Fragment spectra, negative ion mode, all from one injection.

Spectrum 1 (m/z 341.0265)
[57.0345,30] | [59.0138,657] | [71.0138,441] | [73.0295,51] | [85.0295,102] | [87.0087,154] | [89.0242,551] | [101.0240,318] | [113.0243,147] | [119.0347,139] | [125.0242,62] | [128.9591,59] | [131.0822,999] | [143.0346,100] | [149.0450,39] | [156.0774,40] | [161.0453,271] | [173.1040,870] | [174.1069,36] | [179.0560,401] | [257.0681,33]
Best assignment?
Fragments with one fitting formula: 161.0453 C6H9O5-, 143.0346 C6H7O4-, 131.0822 C5H11N2O2-, 125.0242 C6H5O3-, 119.0347 C4H7O4-, 113.0243 C5H5O3-, 101.0240 C4H5O3-, 89.0242 C3H5O3-, 87.0087 C3H3O3-, 85.0295 C4H5O2-, 73.0295 C3H5O2-, 71.0138 C3H3O2-, 59.0138 C2H3O2-. Formula: undetermined. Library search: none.

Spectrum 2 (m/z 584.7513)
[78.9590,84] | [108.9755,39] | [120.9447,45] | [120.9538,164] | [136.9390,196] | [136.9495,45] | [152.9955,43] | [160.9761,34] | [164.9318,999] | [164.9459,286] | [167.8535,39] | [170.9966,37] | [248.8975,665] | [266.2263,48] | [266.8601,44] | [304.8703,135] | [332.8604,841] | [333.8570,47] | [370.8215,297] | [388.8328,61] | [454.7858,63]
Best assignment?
Likely inorganic or metal-containing ion. Confidence 0.65.

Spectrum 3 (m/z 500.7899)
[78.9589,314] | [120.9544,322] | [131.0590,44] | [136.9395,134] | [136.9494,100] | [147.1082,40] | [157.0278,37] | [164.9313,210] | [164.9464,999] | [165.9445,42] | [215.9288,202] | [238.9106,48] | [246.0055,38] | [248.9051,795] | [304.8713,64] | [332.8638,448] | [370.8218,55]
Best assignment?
Likely inorganic or metal-containing ion. Confidence 0.65.

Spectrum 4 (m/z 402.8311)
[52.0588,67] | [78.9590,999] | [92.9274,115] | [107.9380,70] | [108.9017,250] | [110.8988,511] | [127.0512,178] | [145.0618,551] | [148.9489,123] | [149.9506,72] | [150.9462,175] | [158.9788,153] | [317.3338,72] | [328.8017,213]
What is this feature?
Likely inorganic or metal-containing ion. Confidence 0.65.

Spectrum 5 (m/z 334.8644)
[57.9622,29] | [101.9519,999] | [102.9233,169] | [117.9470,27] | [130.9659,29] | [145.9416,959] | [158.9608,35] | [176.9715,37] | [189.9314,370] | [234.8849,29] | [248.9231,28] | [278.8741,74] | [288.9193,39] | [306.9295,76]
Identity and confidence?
Likely inorganic or metal-containing ion. Confidence 0.80.

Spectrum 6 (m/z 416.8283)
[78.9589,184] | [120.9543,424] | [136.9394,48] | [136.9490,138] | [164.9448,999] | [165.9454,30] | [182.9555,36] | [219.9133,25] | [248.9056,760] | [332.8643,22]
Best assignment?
Likely inorganic or metal-containing ion. Confidence 0.65.

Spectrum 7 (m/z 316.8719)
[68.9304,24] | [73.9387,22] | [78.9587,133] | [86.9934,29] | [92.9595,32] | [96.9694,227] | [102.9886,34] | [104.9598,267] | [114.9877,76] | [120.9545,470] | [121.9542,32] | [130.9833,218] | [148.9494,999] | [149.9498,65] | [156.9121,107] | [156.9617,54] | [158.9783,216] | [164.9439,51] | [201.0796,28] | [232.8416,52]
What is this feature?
Likely inorganic or metal-containing ion. Confidence 0.65.

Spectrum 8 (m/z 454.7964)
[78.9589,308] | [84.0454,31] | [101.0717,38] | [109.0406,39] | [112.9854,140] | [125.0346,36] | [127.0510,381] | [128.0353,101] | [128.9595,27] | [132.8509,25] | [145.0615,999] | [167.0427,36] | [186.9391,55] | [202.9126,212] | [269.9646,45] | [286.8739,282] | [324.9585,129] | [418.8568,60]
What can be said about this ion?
Fragments with one fitting formula: 145.0615 C5H9N2O3-, 128.0353 C5H6NO3-, 127.0510 C5H7N2O2-. Formula: undetermined. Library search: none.

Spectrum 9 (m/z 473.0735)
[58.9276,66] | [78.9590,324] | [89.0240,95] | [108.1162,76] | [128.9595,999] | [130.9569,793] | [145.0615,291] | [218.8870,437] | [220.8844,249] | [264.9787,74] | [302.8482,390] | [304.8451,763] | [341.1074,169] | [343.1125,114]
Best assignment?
Likely inorganic or metal-containing ion. Confidence 0.65.

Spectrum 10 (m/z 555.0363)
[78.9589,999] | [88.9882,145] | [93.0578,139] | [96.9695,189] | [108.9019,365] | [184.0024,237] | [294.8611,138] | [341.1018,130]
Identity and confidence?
Likely inorganic or metal-containing ion. Confidence 0.65.

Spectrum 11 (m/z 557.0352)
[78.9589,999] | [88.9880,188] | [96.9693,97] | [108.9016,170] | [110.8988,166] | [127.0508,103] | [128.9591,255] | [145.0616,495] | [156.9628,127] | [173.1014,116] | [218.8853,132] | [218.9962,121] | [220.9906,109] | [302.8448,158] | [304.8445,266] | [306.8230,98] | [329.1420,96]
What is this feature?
Likely inorganic or metal-containing ion. Confidence 0.65.

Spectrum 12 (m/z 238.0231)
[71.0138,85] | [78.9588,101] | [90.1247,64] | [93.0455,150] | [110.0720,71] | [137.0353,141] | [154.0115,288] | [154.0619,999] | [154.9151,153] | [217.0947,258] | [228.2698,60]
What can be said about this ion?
Fragments with one fitting formula: 154.0619 C6H8N3O2-, 71.0138 C3H3O2-. Ranked ion formulas (unconfirmed): C6H9ClN3O5- 0.13. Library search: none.

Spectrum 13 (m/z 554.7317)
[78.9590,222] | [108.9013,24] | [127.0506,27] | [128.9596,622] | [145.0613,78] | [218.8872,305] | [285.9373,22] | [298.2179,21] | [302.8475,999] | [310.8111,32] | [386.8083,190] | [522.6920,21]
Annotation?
Likely inorganic or metal-containing ion. Confidence 0.65.

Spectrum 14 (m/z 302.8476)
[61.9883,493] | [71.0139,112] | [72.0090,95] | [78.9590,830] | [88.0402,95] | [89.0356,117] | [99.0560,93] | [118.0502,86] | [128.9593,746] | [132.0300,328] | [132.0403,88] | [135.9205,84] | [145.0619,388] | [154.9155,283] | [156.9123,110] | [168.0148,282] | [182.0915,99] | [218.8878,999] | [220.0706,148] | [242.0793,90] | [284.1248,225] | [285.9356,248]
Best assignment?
Fragments with one fitting formula: 99.0560 C4H7N2O-, 88.0402 C3H6NO2-, 72.0090 C2H2NO2-, 71.0139 C3H3O2-. Formula: undetermined. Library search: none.

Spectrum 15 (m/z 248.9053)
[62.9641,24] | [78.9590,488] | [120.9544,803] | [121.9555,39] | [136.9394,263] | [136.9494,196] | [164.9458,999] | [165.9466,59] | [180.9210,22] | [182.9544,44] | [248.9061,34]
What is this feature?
Likely inorganic or metal-containing ion. Confidence 0.65.
